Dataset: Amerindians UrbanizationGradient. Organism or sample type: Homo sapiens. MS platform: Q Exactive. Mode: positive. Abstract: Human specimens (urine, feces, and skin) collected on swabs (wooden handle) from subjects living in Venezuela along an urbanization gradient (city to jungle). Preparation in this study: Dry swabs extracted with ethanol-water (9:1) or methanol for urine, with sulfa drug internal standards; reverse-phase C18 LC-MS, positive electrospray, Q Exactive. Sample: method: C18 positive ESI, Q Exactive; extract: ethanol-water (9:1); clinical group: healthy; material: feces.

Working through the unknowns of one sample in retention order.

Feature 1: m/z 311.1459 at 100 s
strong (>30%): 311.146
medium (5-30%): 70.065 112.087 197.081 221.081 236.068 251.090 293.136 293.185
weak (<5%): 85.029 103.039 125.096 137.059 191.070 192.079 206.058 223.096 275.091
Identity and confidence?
Precursor loses H2O to 293.136. Small ions: 112.087 C5H10N3+, 103.039 C4H7O3+, 85.029 C4H5O2+, 70.065 C4H8N+. Often a marker: 70.065 (proline immonium); isomers are possible. Tentative formulas, best first: C12H19N6O4+ 0.17. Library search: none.

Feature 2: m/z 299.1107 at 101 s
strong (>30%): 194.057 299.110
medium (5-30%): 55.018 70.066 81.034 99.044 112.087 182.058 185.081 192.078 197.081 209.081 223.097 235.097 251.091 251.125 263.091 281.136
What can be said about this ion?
Small ions: 112.087 C5H10N3+, 81.034 C5H5O+, 70.066 C4H8N+, 55.018 C3H3O+. Often a marker: 70.066 (proline immonium); isomers are possible. Tentative formulas, best first: C8H20N4O6P+ 0.32. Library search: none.

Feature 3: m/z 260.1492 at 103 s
strong (>30%): 100.039 [C4H6NO2+] 146.045 [C5H8NO4+]
medium (5-30%): 70.066 [C4H8N+] 93.070 [C7H9+] 116.071 [C5H10NO2+] 118.050 [C4H8NO3+] 139.075 [C8H11O2+] 143.107 [C8H15O2+] 167.071 [C9H11O3+ (loss of C3H11NO2)] 170.059 188.071 214.144 [C11H20NO3+ (loss of CH2O2)]
weak (<5%): 86.060 [C4H8NO+] 95.049 [C6H7O+] 121.065 [C8H9O+] 207.102 [C12H15O3+ (loss of 2 H2O + NH3)] 225.112 [C12H17O4+ (loss of H2O + NH3)] 260.149 [C12H22NO5+ (precursor)]
Best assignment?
Ion C12H22NO5+, likely [M+H]+ of C12H21NO5; structure open. Likely class: Carboxylic acids and derivatives. Confidence 0.89.

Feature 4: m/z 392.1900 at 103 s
strong (>30%): 163.076 [C10H11O2+] 167.070 [C9H11O3+] 195.102 [C11H15O3+] 213.112 [C11H17O4+]
medium (5-30%): 85.029 [C4H5O2+] 107.049 [C7H7O+] 135.080 [C9H11O+] 137.060 [C8H9O2+] 149.024 [C8H5O3+] 185.081 [C9H13O4+]
weak (<5%): 71.086 149.060 214.115
What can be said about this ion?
Tentatively Dihydrosyringin, COc1cc(CCCO)cc(OC)c1OC1OC(CO)C(O)C(O)C1O or a related isomer (C17H26O9, [M+NH4]+). Likely class: Organooxygen compounds. Confidence 0.62.
Possible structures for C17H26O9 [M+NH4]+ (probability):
0.62 Dihydrosyringin, COc1cc(CCCO)cc(OC)c1OC1OC(CO)C(O)C(O)C1O
0.38 not listed

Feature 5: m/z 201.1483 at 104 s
strong (>30%): 71.050 [C4H7O+] 81.070 [C6H9+] 88.039 95.086 [C7H11+] 97.065 [C6H9O+] 99.044 [C5H7O2+] 99.081 [C6H11O+] 155.107 [C9H15O2+ (loss of C2H6O)] 156.139 183.102 183.138 [C11H19O2+ (loss of H2O)]
medium (5-30%): 73.065 [C4H9O+] 93.070 [C7H9+] 123.081 127.076 [C7H11O2+ (loss of C4H10O)] 137.096 [C9H13O+ (loss of C2H8O2)] 165.091 169.013
Identity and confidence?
Ion C11H21O3+, likely [M+H]+ of C11H20O3; structure open. Confidence 0.86.

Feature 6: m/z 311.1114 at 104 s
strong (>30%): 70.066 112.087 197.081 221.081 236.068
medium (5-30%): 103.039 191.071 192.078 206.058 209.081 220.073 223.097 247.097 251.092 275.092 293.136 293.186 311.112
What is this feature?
Precursor loses 2 H2O to 275.092, C2H4O2 to 251.092, CH2O2 + H2O to 247.097. Small ions: 112.087 C5H10N3+, 103.039 C4H7O3+, 70.066 C4H8N+. Often a marker: 70.066 (proline immonium); isomers are possible. Tentative formulas, best first: C9H20N4O6P+ 0.23. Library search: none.

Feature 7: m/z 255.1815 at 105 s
strong (>30%): 70.065 [C4H8N+] 112.087 [C5H10N3+]
medium (5-30%): 211.055 233.011 255.183 [C12H23N4O2+ (precursor)]
weak (<5%): 99.044 185.081
What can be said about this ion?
Ion formula probably C12H23N4O2+. Confidence 0.64.

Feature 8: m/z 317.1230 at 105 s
strong (>30%): 102.091 185.081 [C9H13O4+] 194.058 [C10H10O4+•] 197.081 [C10H13O4+] 209.081 [C11H13O4+] 263.091 [C14H15O5+ (loss of 3 H2O)]
medium (5-30%): 81.034 [C5H5O+] 115.039 [C5H7O3+] 123.117 [C9H15+] 167.070 [C9H11O3+] 170.058 [C8H10O4+•] 178.063 [C10H10O3+•] 182.058 [C9H10O4+•] 221.081 [C12H13O4+ (loss of C2H8O4)] 227.092 [C11H15O5+ (loss of C3H6O3)] 235.097 [C13H15O4+ (loss of CH6O4)] 251.091 [C13H15O5+ (loss of CH6O3)] 281.102 [C14H17O6+ (loss of 2 H2O)]
What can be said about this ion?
Ion C14H21O8+, likely [M+H]+ of C14H20O8; structure open. Confidence 0.94.

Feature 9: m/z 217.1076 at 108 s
strong (>30%): 69.070 [C5H9+] 143.070 [C7H11O3+ (loss of C3H6O2)] 217.108 [C10H17O5+ (precursor)]
medium (5-30%): 57.034 [C3H5O+] 79.054 [C6H7+] 97.065 [C6H9O+] 111.080 [C7H11O+] 115.075 [C6H11O2+] 125.060 [C7H9O2+ (loss of C3H8O3)] 139.075 [C8H11O2+ (loss of C2H6O3)] 153.091 [C9H13O2+ (loss of CH2O2 + H2O)] 161.081 [C7H13O4+ (loss of C3H4O)] 180.138 181.086 [C10H13O3+ (loss of 2 H2O)] 198.149 199.097 [C10H15O4+ (loss of H2O)]
weak (<5%): 144.082 183.102
Best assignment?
Ion formula probably C10H17O5+. Confidence 0.59.

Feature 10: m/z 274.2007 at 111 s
strong (>30%): 95.049 [C6H7O+] 99.044 [C5H7O2+] 153.091 211.133 [C12H19O3+ (loss of C2H9NO)]
medium (5-30%): 58.066 70.066 95.086 [C7H11+] 101.060 [C5H9O2+] 109.065 [C7H9O+] 111.081 [C7H11O+] 135.081 [C9H11O+] 151.112 158.092 169.122 [C10H17O2+] 179.071 221.117 239.092 274.198 [C14H28NO4+ (precursor)]
Annotation?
Ion formula probably C14H28NO4+. A better scan would help confirm this. Confidence 0.88.

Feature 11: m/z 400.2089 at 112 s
strong (>30%): 104.107 [C5H14NO+] 184.074 [C5H15NO4P+]
medium (5-30%): 86.097 [C5H12N+] 382.199 [C16H33NO7P+ (loss of H2O)] 400.209 [C16H35NO8P+ (precursor)]
weak (<5%): 60.081 [C3H10N+] 125.000 [C2H6O4P+] 167.070 217.144 [C11H21O4+]
Identity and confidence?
A weak lead: LPC 8:0;O, C16H34NO8P, [M+H]+. Confidence 0.62.

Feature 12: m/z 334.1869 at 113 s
strong (>30%): 137.060 [C8H9O2+] 167.070 [C9H11O3+] 172.133 [C9H18NO2+] 196.133 [C11H18NO2+] 214.144 [C11H20NO3+] 334.187 [C15H28NO7+ (precursor)]
medium (5-30%): 85.029 [C4H5O2+] 123.117 [C9H15+] 125.096 133.101 145.086 [C7H13O3+] 154.123 [C9H16NO+] 155.107 [C9H15O2+] 187.133 [C10H19O3+] 243.159 [C13H23O4+ (loss of C2H5NO3)] 270.170 [C14H24NO4+ (loss of CH2O2 + H2O)] 281.138 [C15H21O5+ (loss of 2 H2O + NH3)] 316.176 [C15H26NO6+ (loss of H2O)]
Annotation?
Ion formula probably C15H28NO7+. Confidence 0.78.

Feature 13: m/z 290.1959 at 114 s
strong (>30%): 70.066 [C4H8N+] 112.087 130.050 [C5H8NO3+] 158.118 [C8H16NO2+] 237.112
medium (5-30%): 85.065 [C5H9O+] 95.049 [C6H7O+] 95.086 [C7H11+] 99.044 [C5H7O2+] 123.081 139.039 [C7H7O3+] 140.107 [C8H14NO+] 176.055 [C6H10NO5+] 183.102 195.102 [C11H15O3+ (loss of C3H13NO2)] 198.149 [C11H20NO2+ (loss of C3H8O3)] 255.123 290.197 [C14H28NO5+ (precursor)]
What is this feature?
Ion C14H28NO5+, likely [M+H]+ of C14H27NO5; structure open. A better scan would help confirm this. Confidence 0.72.

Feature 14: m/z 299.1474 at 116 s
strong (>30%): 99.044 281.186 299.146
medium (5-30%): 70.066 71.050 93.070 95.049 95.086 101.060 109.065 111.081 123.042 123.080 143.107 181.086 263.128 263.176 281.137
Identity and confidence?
Precursor loses H2O to 281.137. Small ions: 111.081 C7H11O+, 101.060 C5H9O2+, 99.044 C5H7O2+, 95.086 C7H11+, 93.070 C7H9+, 71.050 C4H7O+, 70.066 C4H8N+. Often a marker: 70.066 (proline immonium); isomers are possible. No formula scored well. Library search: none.

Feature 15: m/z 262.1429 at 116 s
strong (>30%): 209.117 [C12H17O3+ (loss of C3H3N)] 262.144 [C15H20NO3+ (precursor)]
medium (5-30%): 81.070 [C6H9+] 101.060 [C5H9O2+] 129.055 [C6H9O3+] 163.112 [C11H15O+ (loss of C4H5NO2)] 167.070 [C9H11O3+ (loss of C6H9N)] 167.107 [C10H15O2+ (loss of C5H5NO)] 175.075 [C11H11O2+ (loss of C4H9NO)] 179.107 [C11H15O2+ (loss of C4H5NO)] 191.107 [C12H15O2+ (loss of C3H5NO)] 197.117 [C11H17O3+ (loss of C4H3N)] 227.128 245.138
weak (<5%): 123.080 139.075 [C8H11O2+] 147.080 [C10H11O+] 149.096 [C10H13O+]
What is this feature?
Ion formula probably C15H20NO3+. Confidence 0.72.

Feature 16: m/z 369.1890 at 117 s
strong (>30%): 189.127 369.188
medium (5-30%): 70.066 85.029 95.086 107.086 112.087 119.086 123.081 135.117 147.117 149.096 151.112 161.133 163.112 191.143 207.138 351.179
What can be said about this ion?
Precursor loses H2O to 351.179. Small ions: 163.112 C11H15O+, 161.133 C12H17+, 149.096 C10H13O+, 147.117 C11H15+, 135.117 C10H15+, 119.086 C9H11+, 107.086 C8H11+, 95.086 C7H11+, 85.029 C4H5O2+, 70.066 C4H8N+. Often a marker: 70.066 (proline immonium); isomers are possible. No formula scored well. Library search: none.

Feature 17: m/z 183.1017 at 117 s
strong (>30%): 81.070 [C6H9+] 93.070 [C7H9+ (loss of C3H6O3)] 95.049 [C6H7O+ (loss of C4H8O2)] 95.086 [C7H11+ (loss of C3H4O3)] 97.065 [C6H9O+ (loss of C4H6O2)] 99.044 [C5H7O2+ (loss of C5H8O)] 113.964 119.086 [C9H11+ (loss of CH2O2 + H2O)] 123.044 [C7H7O2+ (loss of C3H8O)] 123.081 125.060 [C7H9O2+ (loss of C3H6O)] 131.974 137.060 [C8H9O2+ (loss of C2H6O)] 137.096 [C9H13O+ (loss of CH2O2)] 151.052 160.057 165.091 [C10H13O2+ (loss of H2O)] 183.102 [C10H15O3+ (precursor)]
Best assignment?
Ion C10H15O3+, likely [M+H]+ of C10H14O3; structure open. Confidence 0.81.

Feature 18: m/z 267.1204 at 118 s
strong (>30%): 267.120 [C12H20NaO5+ (precursor)]
medium (5-30%): 99.044 [C5H7O2+] 101.060 [C5H9O2+] 109.065 [C7H9O+] 123.081 149.096 [C10H13O+] 167.107 [C10H15O2+] 173.096 [C12H13O+ (loss of H7NaO4)] 178.063 189.128 191.107 [C12H15O2+ (loss of H5NaO3)] 209.117 [C12H17O3+ (loss of H3NaO2)] 231.138 249.148
weak (<5%): 95.086 [C7H11+] 121.101 125.060 [C7H9O2+] 207.138
Best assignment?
Ion C12H20NaO5+, likely [M+Na]+ of C12H20O5; structure open. Confidence 0.87.

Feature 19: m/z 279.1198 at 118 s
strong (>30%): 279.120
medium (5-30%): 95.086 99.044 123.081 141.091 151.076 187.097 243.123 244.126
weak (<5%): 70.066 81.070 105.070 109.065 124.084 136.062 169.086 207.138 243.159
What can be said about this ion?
Small ions: 141.091 C8H13O2+, 136.062 C5H6N5+, 109.065 C7H9O+, 105.070 C8H9+, 99.044 C5H7O2+, 95.086 C7H11+, 81.070 C6H9+, 70.066 C4H8N+. Often a marker: 136.062 (protonated adenine), 70.066 (proline immonium); isomers are possible. No formula scored well. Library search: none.

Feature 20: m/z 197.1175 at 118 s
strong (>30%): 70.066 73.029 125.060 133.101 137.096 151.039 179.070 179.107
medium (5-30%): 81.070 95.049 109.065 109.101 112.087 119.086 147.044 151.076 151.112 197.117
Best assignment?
Precursor loses H2O to 179.107, CH2O2 to 151.112, C2H6O to 151.076, C2H4O2 to 137.096. Small ions: 151.112 C10H15O+, 137.096 C9H13O+, 125.060 C7H9O2+, 119.086 C9H11+, 109.101 C8H13+, 109.065 C7H9O+, 95.049 C6H7O+, 81.070 C6H9+, 73.029 C3H5O2+. No formula scored well. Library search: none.

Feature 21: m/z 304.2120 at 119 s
strong (>30%): 70.066 [C4H8N+] 93.070 [C7H9+] 95.049 [C6H7O+] 95.086 [C7H11+] 97.065 [C6H9O+] 99.044 [C5H7O2+] 101.060 [C5H9O2+] 107.086 [C8H11+] 111.081 [C7H11O+] 123.081 137.060 [C8H9O2+] 149.096 [C10H13O+] 159.092 205.123 [C13H17O2+ (loss of C2H13NO3)] 223.133 [C13H19O3+ (loss of C2H11NO2)] 241.144 [C13H21O4+ (loss of C2H9NO)] 251.128 269.138
Best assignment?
Probably CAR 8:0;O, C15H29NO5, as [M+H]+. A better scan would help confirm this. Confidence 0.72.

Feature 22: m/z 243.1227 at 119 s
strong (>30%): 95.049 [C6H7O+] 123.081 151.076 [C9H11O2+ (loss of C3H8O3)] 207.138
medium (5-30%): 81.070 [C6H9+] 95.086 [C7H11+] 99.044 [C5H7O2+] 105.070 [C8H9+] 107.086 [C8H11+] 109.065 [C7H9O+] 125.096 141.091 [C8H13O2+] 149.096 [C10H13O+ (loss of C2H6O4)] 153.091 [C9H13O2+ (loss of C3H6O3)] 167.107 [C10H15O2+ (loss of C2H4O3)] 169.086 [C9H13O3+ (loss of C3H6O2)] 187.097 [C9H15O4+ (loss of C3H4O)] 243.123 [C12H19O5+ (precursor)]
Identity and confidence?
Ion C12H19O5+, likely [M+H]+ of C12H18O5; structure open. Confidence 0.87.

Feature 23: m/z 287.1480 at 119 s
strong (>30%): 107.049 [C7H7O+] 163.076 167.070 [C9H11O3+] 195.102 [C11H15O3+ (loss of C3H8O3)] 213.112 [C11H17O4+ (loss of C3H6O2)]
medium (5-30%): 135.081 [C9H11O+] 193.086 [C11H13O3+ (loss of C3H10O3)] 211.097 [C11H15O4+ (loss of C3H8O2)]
Which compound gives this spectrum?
Ion C14H23O6+, likely [M+H]+ of C14H22O6; structure open. Confidence 0.86.
Possible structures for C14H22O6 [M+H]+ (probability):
0.14 COc1cc(CCCO)cc(OC)c1OC(CO)CO
0.86 not listed

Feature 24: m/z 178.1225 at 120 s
strong (>30%): 119.049 [C8H7O+ (loss of C3H9N)] 178.123 [C11H16NO+ (precursor)]
medium (5-30%): 58.066 [C3H8N+] 91.054 [C7H7+ (loss of C4H9NO)] 119.086 [C9H11+ (loss of C2H5NO)] 133.101 160.076 166.057
weak (<5%): 56.965 105.070 [C8H9+ (loss of C3H7NO)] 109.101 [C8H13+ (loss of C3H3NO)] 115.023 129.038 137.060 143.036 146.036 147.044 157.052
Identity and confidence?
Ion C11H16NO+, likely [M]+ of C11H16NO; structure open. Confidence 0.74.
Possible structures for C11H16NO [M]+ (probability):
0.19 (2-formylphenyl)methyl-trimethylazanium, C[N+](C)(C)Cc1ccccc1C=O
0.05 (3-formylphenyl)methyl-trimethylazanium, C[N+](C)(C)Cc1cccc(C=O)c1
0.03 trimethyl(phenacyl)azanium, C[N+](C)(C)CC(=O)c1ccccc1
0.73 not listed

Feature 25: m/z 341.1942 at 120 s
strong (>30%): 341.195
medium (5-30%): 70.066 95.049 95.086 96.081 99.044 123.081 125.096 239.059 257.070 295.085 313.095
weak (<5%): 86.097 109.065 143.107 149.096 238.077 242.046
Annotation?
Small ions: 149.096 C10H13O+, 109.065 C7H9O+, 99.044 C5H7O2+, 96.081 C6H10N+, 95.086 C7H11+, 95.049 C6H7O+, 86.097 C5H12N+, 70.066 C4H8N+. Often a marker: 86.097 (leucine or isoleucine immonium), 70.066 (proline immonium); isomers are possible. No formula scored well. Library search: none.
